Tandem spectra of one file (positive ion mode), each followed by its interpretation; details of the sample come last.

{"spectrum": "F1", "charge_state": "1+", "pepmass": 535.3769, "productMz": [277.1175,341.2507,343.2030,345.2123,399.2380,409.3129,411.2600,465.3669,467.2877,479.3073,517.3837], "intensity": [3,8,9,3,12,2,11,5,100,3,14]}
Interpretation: Tentative composition C35H51O4+. This scan alone may not settle the call. Much of the strong signal is not assigned to this ion. Eluted at 11.4 min.

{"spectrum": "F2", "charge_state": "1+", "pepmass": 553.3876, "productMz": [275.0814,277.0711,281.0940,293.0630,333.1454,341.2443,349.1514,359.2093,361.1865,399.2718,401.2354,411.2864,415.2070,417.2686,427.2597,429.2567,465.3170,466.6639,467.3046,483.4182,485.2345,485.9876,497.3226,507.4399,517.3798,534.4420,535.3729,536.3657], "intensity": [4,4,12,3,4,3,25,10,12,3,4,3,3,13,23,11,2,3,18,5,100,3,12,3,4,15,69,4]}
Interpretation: The ion is C35H53O5+. This scan alone may not settle the call. Much of the strong signal is not assigned to this ion. Eluted at 11.4 min.

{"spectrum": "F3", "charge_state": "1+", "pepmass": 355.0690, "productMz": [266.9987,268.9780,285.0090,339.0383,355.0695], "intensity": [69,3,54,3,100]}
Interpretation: Likely siloxane background ion. Eluted at 11.4 min.

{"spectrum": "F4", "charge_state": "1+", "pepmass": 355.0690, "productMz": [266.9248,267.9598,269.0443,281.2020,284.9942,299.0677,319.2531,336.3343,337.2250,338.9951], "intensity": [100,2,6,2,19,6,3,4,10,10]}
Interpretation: Likely siloxane background ion. This scan alone may not settle the call. Eluted at 11.4 min.

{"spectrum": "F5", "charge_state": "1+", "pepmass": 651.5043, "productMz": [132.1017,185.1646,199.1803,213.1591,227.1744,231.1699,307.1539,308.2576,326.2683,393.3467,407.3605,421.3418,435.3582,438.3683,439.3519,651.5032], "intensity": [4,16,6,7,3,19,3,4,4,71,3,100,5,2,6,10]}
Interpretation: Tentative composition C36H67N4O6+. Eluted at 11.4 min.
Fragment ions: m/z 651.5032 C36H67N4O6+ precursor; m/z 439.3519 C25H47N2O4+; m/z 435.3582 C26H47N2O3+; m/z 421.3418 C25H45N2O3+; m/z 393.3467 C24H45N2O2+; m/z 326.2683 C19H36NO3+; m/z 231.1699 C11H23N2O3+; m/z 213.1591 C11H21N2O2+; m/z 199.1803 C11H23N2O+; m/z 185.1646 C10H21N2O+

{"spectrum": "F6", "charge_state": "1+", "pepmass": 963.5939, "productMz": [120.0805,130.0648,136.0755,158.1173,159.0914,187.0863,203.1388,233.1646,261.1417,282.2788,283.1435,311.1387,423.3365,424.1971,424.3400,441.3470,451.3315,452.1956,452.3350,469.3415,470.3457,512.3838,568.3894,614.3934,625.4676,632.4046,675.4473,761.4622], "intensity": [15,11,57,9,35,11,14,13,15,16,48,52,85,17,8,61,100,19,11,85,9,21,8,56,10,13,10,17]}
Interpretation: By mass alone: 159.0914 C10H11N2+, 158.1173 C8H16NO2+, 136.0755 C8H10NO+, 130.0648 C9H8N+, 120.0805 C8H10N+. Often a marker: 159.0914 (tryptophan immonium), 136.0755 (tyrosine immonium), 120.0805 (phenylalanine immonium); isomers are possible. Eluted at 11.5 min.

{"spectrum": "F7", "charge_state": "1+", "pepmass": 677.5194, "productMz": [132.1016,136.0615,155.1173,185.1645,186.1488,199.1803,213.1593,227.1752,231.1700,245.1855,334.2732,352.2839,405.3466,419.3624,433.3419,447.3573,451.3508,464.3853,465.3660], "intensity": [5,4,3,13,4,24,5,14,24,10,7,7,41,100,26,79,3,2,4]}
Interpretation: Ranked ion formulas (unconfirmed): C36H74N2O7P+ (97% of fragment height); C38H69N4O6+ (97% of fragment height). By mass alone: 132.1016 C6H14NO2+. Eluted at 11.5 min.

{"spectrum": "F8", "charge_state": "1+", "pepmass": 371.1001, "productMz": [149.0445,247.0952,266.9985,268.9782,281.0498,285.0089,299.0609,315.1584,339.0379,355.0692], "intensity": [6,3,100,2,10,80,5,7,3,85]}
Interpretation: Likely siloxane background ion. Eluted at 11.6 min.

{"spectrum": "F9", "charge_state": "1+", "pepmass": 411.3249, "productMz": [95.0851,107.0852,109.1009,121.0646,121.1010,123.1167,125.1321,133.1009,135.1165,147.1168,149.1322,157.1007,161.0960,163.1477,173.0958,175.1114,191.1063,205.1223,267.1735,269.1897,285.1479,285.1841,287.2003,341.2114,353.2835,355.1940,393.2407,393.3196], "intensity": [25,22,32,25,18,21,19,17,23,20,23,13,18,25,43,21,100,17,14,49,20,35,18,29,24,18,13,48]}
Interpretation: By mass alone: 163.1477 C12H19+, 157.1007 C12H13+, 149.1322 C11H17+, 147.1168 C11H15+, 135.1165 C10H15+, 133.1009 C10H13+, 125.1321 C9H17+, 123.1167 C9H15+, 121.1010 C9H13+, 121.0646 C8H9O+, 109.1009 C8H13+, 107.0852 C8H11+, 95.0851 C7H11+. Eluted at 11.6 min.

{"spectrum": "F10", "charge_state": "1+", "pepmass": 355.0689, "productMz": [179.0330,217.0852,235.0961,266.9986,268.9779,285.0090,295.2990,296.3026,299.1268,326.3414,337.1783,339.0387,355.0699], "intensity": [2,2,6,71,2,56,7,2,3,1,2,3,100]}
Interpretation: Likely siloxane background ion. Eluted at 11.6 min.

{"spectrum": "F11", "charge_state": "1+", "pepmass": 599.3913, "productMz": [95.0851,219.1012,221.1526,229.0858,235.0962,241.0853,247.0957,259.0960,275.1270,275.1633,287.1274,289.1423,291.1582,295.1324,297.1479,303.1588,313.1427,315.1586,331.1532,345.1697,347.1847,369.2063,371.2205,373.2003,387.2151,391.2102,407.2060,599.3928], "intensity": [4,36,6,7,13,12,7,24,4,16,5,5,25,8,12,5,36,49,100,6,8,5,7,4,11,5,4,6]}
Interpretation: Tentative composition C36H55O7+. This ion alone may not settle the call. Eluted at 11.6 min.
Fragment ions: m/z 599.3928 C36H55O7+ precursor; m/z 407.2060 C22H31O7+; m/z 391.2102 C22H31O6+; m/z 387.2151 C23H31O5+; m/z 373.2003 C22H29O5+; m/z 371.2205 C23H31O4+; m/z 369.2063 C23H29O4+; m/z 347.1847 C20H27O5+; m/z 345.1697 C20H25O5+; m/z 331.1532 C19H23O5+; m/z 315.1586 C19H23O4+; m/z 313.1427 C19H21O4+; m/z 303.1588 C18H23O4+; m/z 297.1479 C19H21O3+; m/z 295.1324 C19H19O3+; m/z 291.1582 C17H23O4+; m/z 289.1423 C17H21O4+; m/z 287.1274 C17H19O4+; m/z 275.1633 C17H23O3+; m/z 275.1270 C16H19O4+; m/z 259.0960 C15H15O4+; m/z 247.0957 C14H15O4+; m/z 241.0853 C15H13O3+; m/z 235.0962 C13H15O4+; m/z 229.0858 C14H13O3+; m/z 221.1526 C14H21O2+; m/z 219.1012 C13H15O3+; m/z 95.0851 C7H11+

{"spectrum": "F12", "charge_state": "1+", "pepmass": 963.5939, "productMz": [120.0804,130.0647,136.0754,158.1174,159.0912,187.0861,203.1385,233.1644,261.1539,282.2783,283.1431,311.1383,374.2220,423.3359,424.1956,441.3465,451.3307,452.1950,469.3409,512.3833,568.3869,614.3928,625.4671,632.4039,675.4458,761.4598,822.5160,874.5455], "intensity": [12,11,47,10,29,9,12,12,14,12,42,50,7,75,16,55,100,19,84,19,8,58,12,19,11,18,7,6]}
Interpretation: By mass alone: 159.0912 C10H11N2+, 158.1174 C8H16NO2+, 136.0754 C8H10NO+, 130.0647 C9H8N+, 120.0804 C8H10N+. Often a marker: 159.0912 (tryptophan immonium), 136.0754 (tyrosine immonium); isomers are possible. Eluted at 11.6 min.

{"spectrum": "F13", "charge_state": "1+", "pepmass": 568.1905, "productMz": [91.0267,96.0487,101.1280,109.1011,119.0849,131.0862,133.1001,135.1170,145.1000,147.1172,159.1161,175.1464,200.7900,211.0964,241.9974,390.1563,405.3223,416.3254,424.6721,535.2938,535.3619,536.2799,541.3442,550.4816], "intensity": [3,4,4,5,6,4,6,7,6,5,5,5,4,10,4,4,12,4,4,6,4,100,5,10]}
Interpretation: Likely siloxane background ion. This scan alone may not settle the call. Eluted at 11.7 min.

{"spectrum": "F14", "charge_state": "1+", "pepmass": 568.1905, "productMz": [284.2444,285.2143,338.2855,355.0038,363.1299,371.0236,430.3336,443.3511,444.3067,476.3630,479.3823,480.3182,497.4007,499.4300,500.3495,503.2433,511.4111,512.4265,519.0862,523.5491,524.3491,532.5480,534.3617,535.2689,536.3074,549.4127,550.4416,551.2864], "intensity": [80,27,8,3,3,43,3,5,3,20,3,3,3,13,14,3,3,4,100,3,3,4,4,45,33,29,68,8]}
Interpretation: Likely siloxane background ion. This scan alone may not settle the call. Eluted at 11.7 min.

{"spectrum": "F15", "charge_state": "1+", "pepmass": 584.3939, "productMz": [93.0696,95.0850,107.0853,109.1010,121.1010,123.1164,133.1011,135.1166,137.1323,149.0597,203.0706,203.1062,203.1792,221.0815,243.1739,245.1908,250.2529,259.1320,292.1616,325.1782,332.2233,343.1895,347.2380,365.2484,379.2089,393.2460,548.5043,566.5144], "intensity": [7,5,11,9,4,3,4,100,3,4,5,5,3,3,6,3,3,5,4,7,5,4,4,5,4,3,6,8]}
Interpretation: By mass alone: 135.1166 C10H15+, 109.1010 C8H13+, 107.0853 C8H11+, 93.0696 C7H9+. Eluted at 11.7 min.

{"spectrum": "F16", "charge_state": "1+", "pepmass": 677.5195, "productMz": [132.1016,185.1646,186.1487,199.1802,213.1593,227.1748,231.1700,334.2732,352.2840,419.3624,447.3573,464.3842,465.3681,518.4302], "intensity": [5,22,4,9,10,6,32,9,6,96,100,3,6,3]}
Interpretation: Ranked ion formulas (unconfirmed): C36H74N2O7P+ (100% of fragment height); C38H69N4O6+ (98% of fragment height). By mass alone: 132.1016 C6H14NO2+. Eluted at 11.7 min.

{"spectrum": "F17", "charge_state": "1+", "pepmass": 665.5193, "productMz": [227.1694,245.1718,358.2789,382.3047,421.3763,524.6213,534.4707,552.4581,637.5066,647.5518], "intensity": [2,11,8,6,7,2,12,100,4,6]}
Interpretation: Likely formula C37H68N4O6 ([M+H]+, ion C37H69N4O6+). This scan alone may not settle the call. Eluted at 11.7 min.
Fragment ions: m/z 552.4581 C33H62NO5+; m/z 534.4707 C30H64NO6+; m/z 421.3763 C26H49N2O2+; m/z 382.3047 C21H40N3O3+

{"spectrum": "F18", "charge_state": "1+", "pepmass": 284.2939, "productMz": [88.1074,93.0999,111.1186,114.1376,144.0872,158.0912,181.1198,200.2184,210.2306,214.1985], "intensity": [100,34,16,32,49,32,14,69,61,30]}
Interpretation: The ion is C18H38NO+. Eluted at 11.8 min.

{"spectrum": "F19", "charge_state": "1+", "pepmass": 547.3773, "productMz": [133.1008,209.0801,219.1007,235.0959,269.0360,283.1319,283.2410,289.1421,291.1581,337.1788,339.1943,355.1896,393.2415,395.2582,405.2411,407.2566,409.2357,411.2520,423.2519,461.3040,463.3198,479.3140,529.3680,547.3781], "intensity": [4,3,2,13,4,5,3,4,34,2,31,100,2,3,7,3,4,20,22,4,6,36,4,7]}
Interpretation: Tentative composition C36H51O4+. This ion alone may not settle the call. Eluted at 11.8 min.
Fragment ions: m/z 547.3781 C36H51O4+ precursor; m/z 479.3140 C31H43O4+ (loss of C5H8); m/z 463.3198 C31H43O3+ (loss of C5H8O); m/z 461.3040 C31H41O3+ (loss of C5H10O); m/z 423.2519 C27H35O4+; m/z 411.2520 C26H35O4+; m/z 405.2411 C27H33O3+; m/z 355.1896 C22H27O4+; m/z 339.1943 C22H27O3+; m/z 291.1581 C17H23O4+; m/z 283.1319 C18H19O3+; m/z 235.0959 C13H15O4+

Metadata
Source given for the study: soil microbial community
Acquired on: LTQ Orbitrap Velos Pro
This injection: treatment: rewetting with water to 19% gravimetric water; time: 90 min after wet-up; method: LC-MS/MS positive mode, reversed-phase lipidomics; material: arid grassland soil
Title: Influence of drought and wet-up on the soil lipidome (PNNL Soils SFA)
Keywords: soil lipidomics, drought, wet-up
Repository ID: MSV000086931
